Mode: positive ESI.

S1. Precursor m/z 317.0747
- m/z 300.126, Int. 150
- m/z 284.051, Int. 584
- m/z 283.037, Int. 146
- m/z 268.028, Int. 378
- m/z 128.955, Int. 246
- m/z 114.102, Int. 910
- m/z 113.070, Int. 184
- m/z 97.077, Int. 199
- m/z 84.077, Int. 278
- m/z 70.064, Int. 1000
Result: Small ions: 97.077 C5H9N2+, 70.064 C4H8N+. Possible markers: 70.064 (proline immonium). No formula scored well. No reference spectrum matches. tR 323 s.

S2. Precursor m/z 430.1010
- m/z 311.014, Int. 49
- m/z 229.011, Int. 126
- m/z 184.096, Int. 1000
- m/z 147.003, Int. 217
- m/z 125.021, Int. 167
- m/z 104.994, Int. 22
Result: Ranked ion formulas (unconfirmed): C23H16N3O6+, score 0.08. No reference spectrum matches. tR 337 s.

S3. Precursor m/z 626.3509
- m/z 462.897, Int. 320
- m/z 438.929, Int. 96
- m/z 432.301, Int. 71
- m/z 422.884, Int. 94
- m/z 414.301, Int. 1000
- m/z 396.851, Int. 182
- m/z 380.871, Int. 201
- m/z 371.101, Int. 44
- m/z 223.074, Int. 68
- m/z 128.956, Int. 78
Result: Best ion formula, uncertain: C32H52NO11+. tR 326 s.
Assigned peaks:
  414.301 C26H40NO3+
  223.074 C15H11O2+
Chance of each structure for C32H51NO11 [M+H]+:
  Glycochenodeoxycholic acid 3-glucuronide, CC(CCC(=O)NCC(=O)O)C1CCC2C3C(O)CC4CC(OC5OC(C(=O)O)C(O)C(O)C5O)CCC4(C)C3CCC12C, p=0.30
  none of these, p=0.70

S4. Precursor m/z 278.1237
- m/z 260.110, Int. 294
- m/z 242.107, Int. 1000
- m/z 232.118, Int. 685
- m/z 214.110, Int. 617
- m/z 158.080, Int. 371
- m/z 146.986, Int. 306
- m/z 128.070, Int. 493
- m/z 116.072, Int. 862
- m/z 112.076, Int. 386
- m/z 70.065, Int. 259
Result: Ion C11H20NO7+, likely [M+H]+ of C11H19NO7; structure open. Likely class: Carboxylic acids and derivatives. tR 345 s.
Assigned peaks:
  260.110 C11H18NO6+ (H2O lost)
  232.118 C10H18NO5+ (CH2O2 lost)
  158.080 C7H12NO3+
  128.070 C6H10NO2+
  116.072 C5H10NO2+
  112.076 C6H10NO+
  70.065 C4H8N+
Chance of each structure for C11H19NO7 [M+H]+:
  O=C(O)C1CCCN1CC1(O)OCC(O)C(O)C1O, p=0.09
  N-(1-Deoxy-1-fructosyl)proline, O=C(O)C1CCCN1CC1(O)OC(CO)C(O)C1O, p=0.07
  O=C(O)C1CCCN1C1C(O)OC(CO)C(O)C1O, p=0.04
  O=CC(O)C(O)C(O)C(O)CN1CCCC1C(=O)O (in silico), p=0.03
  none of these, p=0.77

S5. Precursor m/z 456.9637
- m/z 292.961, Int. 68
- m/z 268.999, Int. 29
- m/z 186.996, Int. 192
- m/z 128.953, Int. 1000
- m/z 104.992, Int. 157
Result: Likely inorganic or metal-containing ion. tR 332 s.

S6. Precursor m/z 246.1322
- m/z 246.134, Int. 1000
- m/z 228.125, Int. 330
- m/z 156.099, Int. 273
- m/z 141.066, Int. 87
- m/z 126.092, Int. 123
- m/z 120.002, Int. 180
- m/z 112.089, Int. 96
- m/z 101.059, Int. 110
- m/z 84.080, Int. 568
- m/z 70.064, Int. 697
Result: Best ion formula, uncertain: C11H20NO5+. tR 345 s.
Assigned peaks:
  246.134 precursor
  228.125 C11H18NO4+ (H2O lost)
  126.092 C7H12NO+
  101.059 C5H9O2+
  84.080 C5H10N+
  70.064 C4H8N+

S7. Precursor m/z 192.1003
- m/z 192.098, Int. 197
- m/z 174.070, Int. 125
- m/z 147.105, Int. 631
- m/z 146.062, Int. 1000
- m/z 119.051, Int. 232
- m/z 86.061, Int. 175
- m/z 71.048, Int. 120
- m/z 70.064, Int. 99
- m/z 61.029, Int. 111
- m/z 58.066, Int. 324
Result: Small ions: 86.061 C4H8NO+, 70.064 C4H8N+, 61.029 C2H5O2+, 58.066 C3H8N+. No formula scored well. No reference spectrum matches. tR 324 s.

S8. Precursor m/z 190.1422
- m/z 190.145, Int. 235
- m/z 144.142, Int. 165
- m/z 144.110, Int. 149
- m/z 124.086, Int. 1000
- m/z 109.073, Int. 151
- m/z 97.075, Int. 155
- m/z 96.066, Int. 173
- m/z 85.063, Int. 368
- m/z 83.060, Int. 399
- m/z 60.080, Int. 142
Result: Best ion formula, uncertain: C9H20NO3+. This spectrum alone may not be enough to confirm it. tR 347 s.
Assigned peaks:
  190.145 precursor
  85.063 C5H9O+
  60.080 C3H10N+
Chance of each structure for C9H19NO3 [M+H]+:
  2-hydroxy-6-(trimethylazaniumyl)hexanoate, C[N+](C)(C)CCCCC(O)C(=O)[O-], p=0.12
  none of these, p=0.88

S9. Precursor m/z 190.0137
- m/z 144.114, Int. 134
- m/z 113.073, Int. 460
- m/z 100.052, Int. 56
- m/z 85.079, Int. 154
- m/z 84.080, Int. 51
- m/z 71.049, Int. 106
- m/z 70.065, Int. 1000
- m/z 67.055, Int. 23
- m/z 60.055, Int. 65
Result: No formula scored well. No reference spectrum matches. tR 343 s.

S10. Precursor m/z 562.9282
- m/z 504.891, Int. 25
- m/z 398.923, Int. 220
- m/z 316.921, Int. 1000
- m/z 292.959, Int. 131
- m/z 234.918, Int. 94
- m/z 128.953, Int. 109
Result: Likely inorganic or metal-containing ion. tR 328 s.

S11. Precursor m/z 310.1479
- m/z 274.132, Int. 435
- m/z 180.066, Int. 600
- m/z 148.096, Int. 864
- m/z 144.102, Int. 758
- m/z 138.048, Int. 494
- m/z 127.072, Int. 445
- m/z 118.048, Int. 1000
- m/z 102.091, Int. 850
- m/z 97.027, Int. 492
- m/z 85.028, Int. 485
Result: Mass differences fit C6H10O5 to 148.096. Small ions: 148.096 C6H14NO3+, 118.048 C4H8NO3+. No formula scored well. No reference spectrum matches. tR 323 s.

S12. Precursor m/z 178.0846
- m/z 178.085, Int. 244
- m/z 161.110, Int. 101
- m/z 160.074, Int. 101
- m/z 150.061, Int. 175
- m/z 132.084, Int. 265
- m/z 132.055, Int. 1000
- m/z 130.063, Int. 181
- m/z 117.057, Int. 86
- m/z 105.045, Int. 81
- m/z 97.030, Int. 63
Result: [M+H]+ of C10H11NO2; a weak lead is 1,2,3,4-Tetrahydroisoquinoline-3-carboxylic acid, O=C(O)C1Cc2ccccc2CN1 or something close to it. tR 323 s.
Assigned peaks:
  178.085 precursor
  160.074 C10H10NO+ (H2O lost)
  130.063 C9H8N+ (CH4O2 lost)
  97.030 C5H5O2+ (C5H7N lost)
Chance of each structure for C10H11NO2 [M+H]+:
  1,2,3,4-Tetrahydroisoquinoline-3-carboxylic acid, O=C(O)C1Cc2ccccc2CN1, p=0.48
  none of these, p=0.52

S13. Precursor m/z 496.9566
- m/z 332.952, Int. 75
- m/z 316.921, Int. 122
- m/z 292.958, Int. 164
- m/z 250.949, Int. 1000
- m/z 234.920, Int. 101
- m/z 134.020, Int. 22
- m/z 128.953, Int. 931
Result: Likely inorganic or metal-containing ion. tR 328 s.

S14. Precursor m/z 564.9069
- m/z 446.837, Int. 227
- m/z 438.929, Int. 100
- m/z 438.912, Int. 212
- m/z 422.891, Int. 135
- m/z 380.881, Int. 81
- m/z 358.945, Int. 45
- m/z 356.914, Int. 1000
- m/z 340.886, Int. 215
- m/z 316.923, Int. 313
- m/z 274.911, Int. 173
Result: Likely inorganic or metal-containing ion. tR 340 s.

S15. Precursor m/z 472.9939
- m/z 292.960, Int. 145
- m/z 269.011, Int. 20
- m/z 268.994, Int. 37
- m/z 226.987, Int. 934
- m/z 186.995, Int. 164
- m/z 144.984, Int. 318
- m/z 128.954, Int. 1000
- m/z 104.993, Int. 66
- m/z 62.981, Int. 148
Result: Likely inorganic or metal-containing ion. tR 332 s.

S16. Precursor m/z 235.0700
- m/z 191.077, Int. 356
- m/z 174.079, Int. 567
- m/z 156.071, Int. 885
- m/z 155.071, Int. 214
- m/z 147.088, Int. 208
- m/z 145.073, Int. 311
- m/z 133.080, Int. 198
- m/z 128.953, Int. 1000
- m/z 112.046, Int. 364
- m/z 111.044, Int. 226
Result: No formula scored well. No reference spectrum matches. tR 325 s.

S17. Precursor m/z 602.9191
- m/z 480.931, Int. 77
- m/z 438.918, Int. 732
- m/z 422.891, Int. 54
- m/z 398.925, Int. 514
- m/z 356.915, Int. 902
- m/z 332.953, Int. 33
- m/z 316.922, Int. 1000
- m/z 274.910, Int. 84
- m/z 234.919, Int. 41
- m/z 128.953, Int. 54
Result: Likely inorganic or metal-containing ion. tR 340 s.

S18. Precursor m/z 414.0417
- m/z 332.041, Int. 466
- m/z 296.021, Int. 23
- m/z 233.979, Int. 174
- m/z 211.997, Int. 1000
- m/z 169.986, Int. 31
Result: Mass differences fit C6H12O6 to 233.979. Ranked ion formulas (unconfirmed): C12H17NO13P+, score 0.11. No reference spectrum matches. tR 343 s.

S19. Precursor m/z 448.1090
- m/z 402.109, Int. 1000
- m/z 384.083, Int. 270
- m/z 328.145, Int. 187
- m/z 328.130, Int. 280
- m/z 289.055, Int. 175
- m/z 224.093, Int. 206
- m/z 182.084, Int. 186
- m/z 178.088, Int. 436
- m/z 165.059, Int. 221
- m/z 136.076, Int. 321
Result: Ranked ion formulas (unconfirmed): C16H23N3O10P+, score 0.40. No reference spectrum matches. tR 322 s.

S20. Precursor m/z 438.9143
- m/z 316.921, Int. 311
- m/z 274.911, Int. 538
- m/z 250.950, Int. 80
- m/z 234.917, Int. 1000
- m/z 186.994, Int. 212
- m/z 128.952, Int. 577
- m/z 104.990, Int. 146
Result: Likely inorganic or metal-containing ion. tR 328 s.

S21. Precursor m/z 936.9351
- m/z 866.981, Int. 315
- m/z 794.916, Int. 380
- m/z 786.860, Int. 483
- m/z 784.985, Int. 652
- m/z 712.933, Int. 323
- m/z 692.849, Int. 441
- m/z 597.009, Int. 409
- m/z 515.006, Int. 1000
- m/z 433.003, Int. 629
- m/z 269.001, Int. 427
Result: No formula scored well. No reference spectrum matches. tR 339 s.

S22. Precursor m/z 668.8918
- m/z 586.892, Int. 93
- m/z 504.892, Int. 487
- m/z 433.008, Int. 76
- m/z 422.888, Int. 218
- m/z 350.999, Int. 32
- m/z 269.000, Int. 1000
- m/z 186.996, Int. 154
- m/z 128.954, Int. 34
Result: Likely inorganic or metal-containing ion. This scan alone may not settle the call. tR 329 s.

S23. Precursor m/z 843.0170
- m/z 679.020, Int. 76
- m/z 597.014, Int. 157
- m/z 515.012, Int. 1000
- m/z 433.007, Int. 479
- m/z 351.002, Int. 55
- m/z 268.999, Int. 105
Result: Probably not a sample metabolite as such: salt cluster ion, C20H30O20Na11+. tR 330 s.

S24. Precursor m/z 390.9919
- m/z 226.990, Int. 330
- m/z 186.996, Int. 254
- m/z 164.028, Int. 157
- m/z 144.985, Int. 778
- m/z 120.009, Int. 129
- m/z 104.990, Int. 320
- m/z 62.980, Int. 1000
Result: Likely inorganic or metal-containing ion. tR 333 s.

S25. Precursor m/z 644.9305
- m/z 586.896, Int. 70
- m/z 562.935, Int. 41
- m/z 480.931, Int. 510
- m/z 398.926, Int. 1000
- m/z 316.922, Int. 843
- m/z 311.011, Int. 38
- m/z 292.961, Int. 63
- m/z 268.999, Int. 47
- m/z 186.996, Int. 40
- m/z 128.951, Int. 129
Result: Likely inorganic or metal-containing ion. tR 336 s.

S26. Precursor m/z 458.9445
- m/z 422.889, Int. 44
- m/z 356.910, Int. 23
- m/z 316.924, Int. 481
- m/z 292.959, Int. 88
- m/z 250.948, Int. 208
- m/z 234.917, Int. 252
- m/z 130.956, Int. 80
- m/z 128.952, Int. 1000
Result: Likely inorganic or metal-containing ion. tR 335 s.

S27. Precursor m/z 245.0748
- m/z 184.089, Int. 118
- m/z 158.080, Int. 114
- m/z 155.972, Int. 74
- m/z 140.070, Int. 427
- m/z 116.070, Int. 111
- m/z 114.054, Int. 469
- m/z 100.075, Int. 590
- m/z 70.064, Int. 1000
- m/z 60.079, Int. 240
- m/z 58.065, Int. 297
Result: Ion C9H13N2O6+, likely [M+H]+ of C9H12N2O6; structure open. tR 325 s.
Assigned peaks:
  158.080 C7H12NO3+ (C2HNO3 lost)
  140.070 C7H10NO2+
  116.070 C5H10NO2+
  114.054 C5H8NO2+
  100.075 C5H10NO+
  70.064 C4H8N+
  60.079 C3H10N+
  58.065 C3H8N+

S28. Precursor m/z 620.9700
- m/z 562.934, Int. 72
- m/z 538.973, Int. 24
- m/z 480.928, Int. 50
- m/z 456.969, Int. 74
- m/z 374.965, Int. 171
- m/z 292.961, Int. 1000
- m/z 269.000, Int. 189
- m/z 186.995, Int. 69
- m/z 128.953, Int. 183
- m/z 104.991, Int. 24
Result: Likely inorganic or metal-containing ion. tR 333 s.

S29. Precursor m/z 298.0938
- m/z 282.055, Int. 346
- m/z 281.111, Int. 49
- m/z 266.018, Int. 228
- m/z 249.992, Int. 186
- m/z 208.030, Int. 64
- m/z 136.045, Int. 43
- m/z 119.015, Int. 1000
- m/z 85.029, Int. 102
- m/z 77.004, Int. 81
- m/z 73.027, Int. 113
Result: Best ion formula, uncertain: C10H20NO7S+. tR 325 s.
Assigned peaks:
  119.015 C4H7O2S+
  85.029 C4H5O2+
  77.004 C2H5OS+
  73.027 C3H5O2+

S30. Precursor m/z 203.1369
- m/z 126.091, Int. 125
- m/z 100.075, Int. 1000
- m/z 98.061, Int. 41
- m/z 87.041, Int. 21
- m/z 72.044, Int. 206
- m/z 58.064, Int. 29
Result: Tentatively N-Acetylisoputreanine, CC(=O)NCCCNCCCC(=O)O (C9H18N2O3, [M+H]+). Likely class: Carboxylic acids and derivatives. tR 341 s.
Assigned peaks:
  126.091 C7H12NO+ (C2H7NO2 lost)
  100.075 C5H10NO+
  98.061 C5H8NO+
  72.044 C3H6NO+
Chance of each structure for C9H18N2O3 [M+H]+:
  N-Acetylisoputreanine, CC(=O)NCCCNCCCC(=O)O, p=0.68
  none of these, p=0.32

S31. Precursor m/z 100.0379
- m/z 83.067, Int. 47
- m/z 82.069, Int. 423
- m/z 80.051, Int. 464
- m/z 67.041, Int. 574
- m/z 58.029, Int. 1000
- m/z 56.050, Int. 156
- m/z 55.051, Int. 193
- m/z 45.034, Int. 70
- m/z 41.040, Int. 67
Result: Small ions: 58.029 C2H4NO+, 45.034 C2H5O+. No formula scored well. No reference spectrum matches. tR 324 s.

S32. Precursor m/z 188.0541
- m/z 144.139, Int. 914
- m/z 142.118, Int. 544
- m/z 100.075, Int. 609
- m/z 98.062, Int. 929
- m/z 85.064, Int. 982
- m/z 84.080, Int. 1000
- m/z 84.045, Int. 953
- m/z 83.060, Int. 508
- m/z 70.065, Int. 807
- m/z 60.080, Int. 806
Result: Best ion formula, uncertain: C7H10NO5+. This spectrum alone may not be enough to confirm it. tR 324 s.
Assigned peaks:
  100.075 C5H10NO+ (C2O4 lost)
  85.064 C5H9O+
  84.045 C4H6NO+
  70.065 C4H8N+

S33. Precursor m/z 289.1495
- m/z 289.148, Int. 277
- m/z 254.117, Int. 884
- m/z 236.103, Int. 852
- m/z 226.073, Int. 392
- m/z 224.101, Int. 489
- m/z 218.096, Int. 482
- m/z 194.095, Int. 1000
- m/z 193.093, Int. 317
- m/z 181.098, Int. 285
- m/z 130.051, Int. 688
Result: No formula scored well. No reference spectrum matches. tR 323 s.

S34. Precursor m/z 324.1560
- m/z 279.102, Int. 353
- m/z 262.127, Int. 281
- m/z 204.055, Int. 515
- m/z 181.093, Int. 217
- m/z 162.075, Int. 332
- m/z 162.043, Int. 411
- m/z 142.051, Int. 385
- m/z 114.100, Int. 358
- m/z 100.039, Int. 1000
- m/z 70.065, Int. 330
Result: Small ions: 114.100 C5H12N3+, 70.065 C4H8N+. Possible markers: 70.065 (proline immonium). No formula scored well. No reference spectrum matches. tR 323 s.

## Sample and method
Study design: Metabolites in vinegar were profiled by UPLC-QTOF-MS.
Preparation in this study: UPLC-QTOF-MS of vinegar, positive mode.
Run type: pooled QC
Method: positive mode UPLC-QTOF
Study: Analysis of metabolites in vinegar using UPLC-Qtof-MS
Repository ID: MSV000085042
